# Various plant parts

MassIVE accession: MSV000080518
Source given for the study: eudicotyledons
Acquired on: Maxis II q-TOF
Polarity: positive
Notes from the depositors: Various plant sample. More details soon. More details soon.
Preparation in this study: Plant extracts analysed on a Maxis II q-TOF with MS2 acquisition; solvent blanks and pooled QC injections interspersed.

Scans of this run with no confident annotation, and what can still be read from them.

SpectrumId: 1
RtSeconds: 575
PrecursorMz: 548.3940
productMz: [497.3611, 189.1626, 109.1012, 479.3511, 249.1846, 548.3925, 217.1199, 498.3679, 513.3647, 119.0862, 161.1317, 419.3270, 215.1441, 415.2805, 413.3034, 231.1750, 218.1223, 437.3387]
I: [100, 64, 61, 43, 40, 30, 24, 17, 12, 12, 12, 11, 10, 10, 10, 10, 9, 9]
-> Ion C32H54NO6+, likely [M+NH4]+ of C32H50O6; structure open.

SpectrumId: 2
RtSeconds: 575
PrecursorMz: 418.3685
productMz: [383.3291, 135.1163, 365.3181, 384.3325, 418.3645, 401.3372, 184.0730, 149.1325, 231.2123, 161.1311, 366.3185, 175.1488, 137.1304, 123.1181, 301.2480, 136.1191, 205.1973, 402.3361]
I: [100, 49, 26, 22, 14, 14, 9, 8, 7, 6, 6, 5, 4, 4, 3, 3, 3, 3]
annotation: ["C27H43O+ (loss of H2O + NH3)", null, null, null, "C27H48NO2+ precursor", null, null, null, null, null, null, null, null, null, null, null, null, null]
-> Ion C27H48NO2+, likely [M+NH4]+ of C27H44O2; structure open. Likely class: Steroids and steroid derivatives. This scan alone may not settle the call. (p = 0.91).
Possible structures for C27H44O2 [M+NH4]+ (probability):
- CC(CCC1OC1(C)C)C1CCC2C3CCC4CC(=O)CCC4(C)C3CCC12C, p=0.06
- 24-oxocholesterol (LMST01010133), CC(C)C(=O)CCC(C)C1CCC2C3CC=C4CC(O)CCC4(C)C3CCC12C, p=0.06
- CC(C)CCC1OC2CC3C4CCC5CC(=O)CCC5(C)C4CCC3(C)C2C1C, p=0.03
- something else, p=0.85

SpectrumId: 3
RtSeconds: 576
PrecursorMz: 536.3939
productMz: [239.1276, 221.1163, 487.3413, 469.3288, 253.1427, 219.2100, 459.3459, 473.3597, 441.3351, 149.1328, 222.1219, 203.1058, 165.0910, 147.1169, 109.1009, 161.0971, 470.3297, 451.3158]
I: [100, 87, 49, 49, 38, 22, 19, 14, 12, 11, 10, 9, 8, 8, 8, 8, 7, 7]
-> Fragments with one fitting formula: 109.1009 C8H13+.

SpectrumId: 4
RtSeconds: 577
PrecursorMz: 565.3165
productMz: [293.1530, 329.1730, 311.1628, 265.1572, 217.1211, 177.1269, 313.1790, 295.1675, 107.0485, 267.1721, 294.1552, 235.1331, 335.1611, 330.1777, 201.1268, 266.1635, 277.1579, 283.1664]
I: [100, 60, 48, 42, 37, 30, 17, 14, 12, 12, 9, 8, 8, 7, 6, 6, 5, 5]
annotation: ["C20H21O2+", "C20H25O4+", "C20H23O3+", "C19H21O+", "C14H17O2+", "C12H17O+", "C20H25O3+", null, "C7H7O+", null, null, "C14H19O3+", null, null, "C14H17O+", null, "C20H21O+", null]
-> Ion formula probably C34H45O7+. This ion alone may not settle the call. (p = 0.73)

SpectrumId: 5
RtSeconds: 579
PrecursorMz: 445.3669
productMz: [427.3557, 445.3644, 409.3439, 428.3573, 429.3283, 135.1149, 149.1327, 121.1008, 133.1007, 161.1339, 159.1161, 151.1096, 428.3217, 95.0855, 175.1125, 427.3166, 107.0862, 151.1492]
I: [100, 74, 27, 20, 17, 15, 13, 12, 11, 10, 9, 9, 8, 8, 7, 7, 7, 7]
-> Losses from the precursor: H2O to 427.3557, 2 H2O to 409.3439. Candidate ion formulas, none certain: C29H49O3+ (44% of fragment height). If C29H49O3+: assigned ions: 427.3557 C29H47O2+, 175.1125 C12H15O+, 159.1161 C12H15+, 107.0862 C8H11+, 95.0855 C7H11+.

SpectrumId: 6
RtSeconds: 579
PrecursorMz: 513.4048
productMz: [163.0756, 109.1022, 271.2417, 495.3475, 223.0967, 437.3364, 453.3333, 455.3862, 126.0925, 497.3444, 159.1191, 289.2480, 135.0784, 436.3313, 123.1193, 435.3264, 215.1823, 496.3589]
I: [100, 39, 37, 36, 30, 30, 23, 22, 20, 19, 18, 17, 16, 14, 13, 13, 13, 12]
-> Ion formula C32H53N2O3+; adduct and structure open. This ion alone may not settle the call.

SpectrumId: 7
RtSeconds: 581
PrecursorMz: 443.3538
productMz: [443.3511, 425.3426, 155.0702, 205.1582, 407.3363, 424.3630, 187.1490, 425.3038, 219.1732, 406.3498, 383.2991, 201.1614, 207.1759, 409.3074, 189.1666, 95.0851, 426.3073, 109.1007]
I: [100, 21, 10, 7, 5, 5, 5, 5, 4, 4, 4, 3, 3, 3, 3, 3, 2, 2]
annotation: ["C29H47O3+ precursor", "C29H45O2+ (loss of H2O)", "C8H11O3+", "C14H21O+", null, null, "C14H19+", null, "C15H23O+", null, null, null, null, null, null, "C7H11+", null, "C8H13+"]
-> Ion formula probably C29H47O3+. (p = 0.89).
Possible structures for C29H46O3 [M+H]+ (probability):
- 2alpha,3beta,23-trihydroxy-12,17-dien-28-norursane, CC1CCC2=C(C3=CCC4C5(C)CC(O)C(O)C(C)(CO)C5CCC4(C)C3(C)CC2)C1C, p=0.09
- CC(=O)C1CCC2(C)CCC3(C)C(CCC4C5(C)CC(O)C(=O)C(C)(C)C5CCC43C)C12, p=0.06
- something else, p=0.85

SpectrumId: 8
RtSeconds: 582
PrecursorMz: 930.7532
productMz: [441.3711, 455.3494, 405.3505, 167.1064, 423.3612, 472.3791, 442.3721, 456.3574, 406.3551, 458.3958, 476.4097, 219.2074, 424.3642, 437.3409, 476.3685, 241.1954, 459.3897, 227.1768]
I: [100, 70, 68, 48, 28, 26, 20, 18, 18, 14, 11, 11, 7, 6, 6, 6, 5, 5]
annotation: ["C30H49O2+", "C30H47O3+", "C30H45+", "C10H15O2+", "C30H47O+", "C30H50NO3+", null, "C30H48O3+•", null, null, "C30H54NO3+", null, null, "C30H45O2+", null, "C18H25+", null, null]
-> Ion formula probably C60H100NO6+. (p = 0.74)

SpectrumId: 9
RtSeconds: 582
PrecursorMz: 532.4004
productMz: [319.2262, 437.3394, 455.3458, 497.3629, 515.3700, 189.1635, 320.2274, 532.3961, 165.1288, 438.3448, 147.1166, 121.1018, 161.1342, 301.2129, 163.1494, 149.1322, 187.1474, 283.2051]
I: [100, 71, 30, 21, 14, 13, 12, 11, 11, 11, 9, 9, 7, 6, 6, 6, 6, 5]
annotation: ["C20H31O3+", "C30H45O2+ (loss of C2H9NO3)", null, "C32H49O4+ (loss of H2O + NH3)", null, "C14H21+", null, "C32H54NO5+ precursor", null, null, null, null, null, null, null, null, "C14H19+", "C20H27O+"]
-> Ion C32H54NO5+, likely [M+NH4]+ of C32H50O5; structure open. (p = 0.84)

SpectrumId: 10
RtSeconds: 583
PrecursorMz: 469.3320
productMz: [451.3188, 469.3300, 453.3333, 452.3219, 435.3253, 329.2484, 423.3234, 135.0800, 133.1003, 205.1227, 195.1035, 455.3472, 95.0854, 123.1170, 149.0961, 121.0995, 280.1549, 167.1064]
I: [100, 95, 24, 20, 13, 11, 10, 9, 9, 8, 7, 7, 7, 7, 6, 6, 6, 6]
annotation: ["C30H43O3+ (loss of H2O)", "C30H45O4+ precursor", null, null, null, "C22H33O2+", "C29H43O2+ (loss of CH2O2)", "C9H11O+", null, "C13H17O2+", null, null, "C7H11+", null, "C10H13O+", null, null, "C10H15O2+"]
-> Ion C30H45O4+, likely [M+H]+ of C30H44O4; structure open. (p = 0.82)

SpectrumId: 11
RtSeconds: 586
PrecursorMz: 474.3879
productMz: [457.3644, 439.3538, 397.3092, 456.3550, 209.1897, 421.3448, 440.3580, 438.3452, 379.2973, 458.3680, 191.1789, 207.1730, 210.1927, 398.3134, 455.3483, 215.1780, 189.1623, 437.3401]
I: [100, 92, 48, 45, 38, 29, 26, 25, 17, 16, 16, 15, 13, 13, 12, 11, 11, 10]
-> No confident match or formula.

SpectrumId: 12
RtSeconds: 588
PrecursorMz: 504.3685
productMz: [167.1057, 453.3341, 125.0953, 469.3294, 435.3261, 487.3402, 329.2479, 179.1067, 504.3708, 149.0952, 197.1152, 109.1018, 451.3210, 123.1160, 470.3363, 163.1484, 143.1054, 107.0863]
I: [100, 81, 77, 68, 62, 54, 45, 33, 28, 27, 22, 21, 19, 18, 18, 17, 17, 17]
annotation: ["C10H15O2+", null, "C8H13O+", "C30H45O4+ (loss of H2O + NH3)", null, "C30H47O5+ (loss of NH3)", "C22H33O2+", "C11H15O2+", "C30H50NO5+ precursor", "C10H13O+", null, "C8H13+", "C30H43O3+ (loss of 2 H2O + NH3)", null, null, null, null, "C8H11+"]
-> Ion formula probably C30H50NO5+. (p = 0.80)

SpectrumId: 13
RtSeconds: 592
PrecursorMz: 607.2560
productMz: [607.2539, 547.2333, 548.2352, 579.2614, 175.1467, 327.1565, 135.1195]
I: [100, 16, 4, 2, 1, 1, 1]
annotation: ["C35H35N4O6+ precursor", "C33H31N4O4+ (loss of C2H4O2)", null, "C34H35N4O5+ (loss of CO)", null, null, null]
-> Ion formula probably C35H35N4O6+. This scan alone may not settle the call. (p = 0.81)

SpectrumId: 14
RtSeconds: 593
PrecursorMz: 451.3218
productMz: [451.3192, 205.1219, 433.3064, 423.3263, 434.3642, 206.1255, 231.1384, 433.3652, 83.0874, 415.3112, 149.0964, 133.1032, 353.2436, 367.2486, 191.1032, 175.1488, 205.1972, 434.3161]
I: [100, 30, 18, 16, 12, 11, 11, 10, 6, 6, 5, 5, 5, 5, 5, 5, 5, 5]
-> Ion formula probably C30H43O3+.

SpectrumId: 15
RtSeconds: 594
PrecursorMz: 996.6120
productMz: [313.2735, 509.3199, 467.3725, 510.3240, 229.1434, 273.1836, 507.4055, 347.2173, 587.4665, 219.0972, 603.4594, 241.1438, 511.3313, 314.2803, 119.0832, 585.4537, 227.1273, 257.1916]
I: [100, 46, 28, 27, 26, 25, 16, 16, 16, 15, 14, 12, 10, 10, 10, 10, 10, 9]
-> Unknown.

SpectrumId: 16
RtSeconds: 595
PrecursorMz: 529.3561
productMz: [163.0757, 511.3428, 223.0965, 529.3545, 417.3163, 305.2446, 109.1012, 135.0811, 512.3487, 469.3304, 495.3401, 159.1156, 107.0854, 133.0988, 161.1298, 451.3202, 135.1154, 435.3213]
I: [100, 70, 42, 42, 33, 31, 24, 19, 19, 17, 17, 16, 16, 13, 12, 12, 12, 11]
annotation: ["C10H11O2+", "C29H51O5S+ (loss of H2O)", "C12H15O4+", "C29H53O6S+ precursor", "C27H45OS+", null, "C8H13+", "C9H11O+", null, null, null, null, "C8H11+", null, null, null, null, null]
-> Ion formula probably C29H53O6S+. (p = 0.55)

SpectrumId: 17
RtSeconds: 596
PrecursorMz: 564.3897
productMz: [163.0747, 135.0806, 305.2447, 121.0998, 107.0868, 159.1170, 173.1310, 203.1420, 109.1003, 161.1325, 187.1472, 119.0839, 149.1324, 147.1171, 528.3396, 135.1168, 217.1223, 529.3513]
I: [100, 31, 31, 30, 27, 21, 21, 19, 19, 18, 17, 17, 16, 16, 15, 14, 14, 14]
annotation: ["C10H11O2+", "C9H11O+", null, null, null, "C12H15+", null, "C14H19O+", "C8H13+", null, "C14H19+", null, null, null, null, null, "C14H17O2+", "C32H49O6+ (loss of H2O + NH3)"]
-> Ion C32H54NO7+, likely [M+NH4]+ of C32H50O7; structure open. (p = 0.81)

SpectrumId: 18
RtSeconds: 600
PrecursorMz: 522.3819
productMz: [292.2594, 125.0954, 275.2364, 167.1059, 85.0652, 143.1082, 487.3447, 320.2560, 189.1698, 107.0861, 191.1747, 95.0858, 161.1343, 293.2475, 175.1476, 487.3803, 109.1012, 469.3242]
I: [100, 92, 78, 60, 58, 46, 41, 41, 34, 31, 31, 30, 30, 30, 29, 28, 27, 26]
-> Ion formula probably C30H52NO6+. This scan alone may not settle the call.

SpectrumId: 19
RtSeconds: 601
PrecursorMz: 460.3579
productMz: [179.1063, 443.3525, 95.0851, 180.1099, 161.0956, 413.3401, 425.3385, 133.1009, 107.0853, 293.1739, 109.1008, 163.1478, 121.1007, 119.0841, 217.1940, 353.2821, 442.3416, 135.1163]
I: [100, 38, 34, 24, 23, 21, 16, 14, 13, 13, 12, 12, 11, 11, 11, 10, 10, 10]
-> Fragments with one fitting formula: 109.1008 C8H13+, 107.0853 C8H11+, 95.0851 C7H11+. Candidate ion formulas, none certain: C25H51NO4P+ (82% of fragment height).

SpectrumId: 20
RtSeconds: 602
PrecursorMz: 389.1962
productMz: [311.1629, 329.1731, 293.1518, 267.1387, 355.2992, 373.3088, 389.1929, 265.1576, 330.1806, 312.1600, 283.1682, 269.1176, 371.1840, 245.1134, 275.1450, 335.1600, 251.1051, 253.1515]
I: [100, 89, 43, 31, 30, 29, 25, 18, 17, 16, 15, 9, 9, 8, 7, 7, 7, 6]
annotation: ["C20H23O3+ (loss of C2H6O3)", "C20H25O4+ (loss of C2H4O2)", null, "C18H19O2+", null, null, "C22H29O6+ precursor", "C19H21O+", null, null, "C19H23O2+", "C17H17O3+", "C22H27O5+ (loss of H2O)", null, null, null, null, null]
-> Ion C22H29O6+, likely [M+H]+ of C22H28O6; structure open. (p = 0.88)

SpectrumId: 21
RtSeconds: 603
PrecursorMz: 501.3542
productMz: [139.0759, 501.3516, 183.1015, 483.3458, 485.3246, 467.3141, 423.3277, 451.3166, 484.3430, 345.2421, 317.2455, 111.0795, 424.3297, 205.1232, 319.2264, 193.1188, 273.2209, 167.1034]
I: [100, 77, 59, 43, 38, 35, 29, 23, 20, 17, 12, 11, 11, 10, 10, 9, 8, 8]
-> Fragments with one fitting formula: 139.0759 C8H11O2+. Candidate ion formulas, none certain: C29H50NaO5+ (88% of fragment height).

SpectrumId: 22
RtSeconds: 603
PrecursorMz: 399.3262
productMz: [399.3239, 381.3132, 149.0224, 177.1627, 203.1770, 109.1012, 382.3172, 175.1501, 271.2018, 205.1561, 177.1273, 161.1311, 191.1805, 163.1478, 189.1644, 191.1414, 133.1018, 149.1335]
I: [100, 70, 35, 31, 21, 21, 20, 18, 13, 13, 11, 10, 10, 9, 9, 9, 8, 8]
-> Ion formula C27H43O2+; adduct and structure open. This scan alone may not settle the call.

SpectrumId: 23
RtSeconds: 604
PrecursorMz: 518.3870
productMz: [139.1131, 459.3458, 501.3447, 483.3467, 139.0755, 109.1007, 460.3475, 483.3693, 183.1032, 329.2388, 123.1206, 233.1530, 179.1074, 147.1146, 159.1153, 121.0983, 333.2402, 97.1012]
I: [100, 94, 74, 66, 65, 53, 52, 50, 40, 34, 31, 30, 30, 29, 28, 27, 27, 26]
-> Ion formula C31H52NO5+; adduct and structure open. This scan alone may not settle the call.

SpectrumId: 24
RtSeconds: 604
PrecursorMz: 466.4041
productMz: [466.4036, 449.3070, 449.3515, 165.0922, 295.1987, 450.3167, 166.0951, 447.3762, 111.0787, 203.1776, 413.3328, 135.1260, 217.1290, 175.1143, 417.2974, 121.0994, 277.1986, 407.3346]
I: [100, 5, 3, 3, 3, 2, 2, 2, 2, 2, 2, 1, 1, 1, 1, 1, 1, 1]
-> Ion formula C32H52NO+; adduct and structure open. This scan alone may not settle the call.

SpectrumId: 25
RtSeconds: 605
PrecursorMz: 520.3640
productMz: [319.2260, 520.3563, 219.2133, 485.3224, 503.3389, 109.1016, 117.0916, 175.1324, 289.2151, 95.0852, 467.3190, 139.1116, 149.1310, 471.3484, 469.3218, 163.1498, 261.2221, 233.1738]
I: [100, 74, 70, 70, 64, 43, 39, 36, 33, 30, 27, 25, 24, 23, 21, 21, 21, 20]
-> Fragments with one fitting formula: 117.0916 C6H13O2+, 109.1016 C8H13+, 95.0852 C7H11+.
